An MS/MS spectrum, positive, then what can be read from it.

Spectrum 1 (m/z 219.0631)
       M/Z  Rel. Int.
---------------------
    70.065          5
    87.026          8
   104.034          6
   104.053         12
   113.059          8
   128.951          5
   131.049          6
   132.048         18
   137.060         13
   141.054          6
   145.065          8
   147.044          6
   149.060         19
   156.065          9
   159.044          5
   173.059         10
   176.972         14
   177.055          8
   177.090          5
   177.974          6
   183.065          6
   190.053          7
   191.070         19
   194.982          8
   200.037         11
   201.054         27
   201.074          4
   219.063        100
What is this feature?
Small ions: 156.065 C7H10NO3+, 141.054 C7H9O3+, 137.060 C8H9O2+, 113.059 C6H9O2+, 104.034 C3H6NO3+, 70.065 C4H8N+. Often a marker: 70.065 (proline immonium); isomers are possible. Eluted at 0.9 min.

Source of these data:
Source: Alternaria
MS platform: Q Exactive
Material: fungal culture extract
Method: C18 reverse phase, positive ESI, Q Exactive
Extract: ethyl acetate
Time: 3 weeks
Project: Chemical and Genetic Fungal Diversity
Tags: LCMS, ALTERNARIA
